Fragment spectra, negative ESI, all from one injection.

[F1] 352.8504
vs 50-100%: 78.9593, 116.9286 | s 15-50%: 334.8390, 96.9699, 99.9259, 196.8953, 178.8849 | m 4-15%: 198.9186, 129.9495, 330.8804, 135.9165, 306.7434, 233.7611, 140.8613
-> Reads as inorganic or metal-containing ion. (p = 0.80). Retention time: 756 s. Energy setting: 77.

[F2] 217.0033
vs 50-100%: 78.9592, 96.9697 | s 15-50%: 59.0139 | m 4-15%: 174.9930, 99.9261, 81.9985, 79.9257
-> Reads as inorganic or metal-containing ion. A better scan would help confirm this. (p = 0.78) The spectrum may be mixed. Retention time: 754 s. Energy setting: 77.

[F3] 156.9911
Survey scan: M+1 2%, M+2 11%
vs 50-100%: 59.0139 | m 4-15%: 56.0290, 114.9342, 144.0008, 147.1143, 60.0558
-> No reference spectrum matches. Formula: undetermined. Neutral losses: H3PO4 to 59.0139. Retention time: 757 s. Energy setting: 77.

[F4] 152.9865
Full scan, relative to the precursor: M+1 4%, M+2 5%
vs 50-100%: 80.9653 [HO3S- loss of C3H4O2] | s 15-50%: 152.9869 [precursor] | m 4-15%: 71.0141 [C3H3O2- loss of H2O3S], 111.0441, 48.0335, 130.9001, 111.9165
-> Likely formula C3H6O5S ([M-H]-, ion C3H5O5S-). (p = 0.87). Retention time: 755 s. Energy setting: 77.
Chance of each structure for C3H6O5S [M-H]-: 3-Sulfopropanoic acid, O=C(O)CCS(=O)(=O)O 18%; 1,1-dihydroxyprop-2-ene-1-sulfonic acid, C=CC(O)(O)S(=O)(=O)O 10%; 1,2-dihydroxyprop-1-ene-1-sulfonic acid, CC(O)=C(O)S(=O)(=O)O 5%; 3-sulfolactaldehyde, O=CC(O)CS(=O)(=O)O 4%; something else 63%

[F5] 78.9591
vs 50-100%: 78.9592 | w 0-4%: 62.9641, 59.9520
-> Tentative composition CClO2-. A better scan would help confirm this. Retention time: 757 s. Energy setting: 77.

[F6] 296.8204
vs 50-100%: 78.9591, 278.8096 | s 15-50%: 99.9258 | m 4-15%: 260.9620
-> Reads as inorganic or metal-containing ion. (p = 0.80). Retention time: 754 s. Energy setting: 77.

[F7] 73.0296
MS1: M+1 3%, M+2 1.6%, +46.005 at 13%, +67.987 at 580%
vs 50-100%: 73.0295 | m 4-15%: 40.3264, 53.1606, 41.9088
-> Ion formula C3H5O2-; adduct and structure open. A better scan would help confirm this. Retention time: 756 s. Energy setting: 77.

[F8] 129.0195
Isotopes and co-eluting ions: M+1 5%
vs 50-100%: 85.0296 [C4H5O2- loss of CO2], 129.0194 [precursor] | s 15-50%: 101.0246 [C4H5O3- loss of CO] | m 4-15%: 58.3363, 40.6382, 86.4430
-> Likely formula C5H6O4 ([M-H]-, ion C5H5O4-). (p = 0.97). Retention time: 754 s. Energy setting: 77.
Chance of each structure for C5H6O4 [M-H]-: 2,5-dioxopentanoic acid, O=CCCC(=O)C(=O)O 10%; Acetylpyruvic acid, CC(=O)CC(=O)C(=O)O 4%; something else 86%

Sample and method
Sample origin: Escherichia coli
Instrument: Thermo Orbitrap Exploris 240
Run details: strain: clinical isolate; time: 2 h; material: bacterial cell pellet; dose: 4x MIC
Title: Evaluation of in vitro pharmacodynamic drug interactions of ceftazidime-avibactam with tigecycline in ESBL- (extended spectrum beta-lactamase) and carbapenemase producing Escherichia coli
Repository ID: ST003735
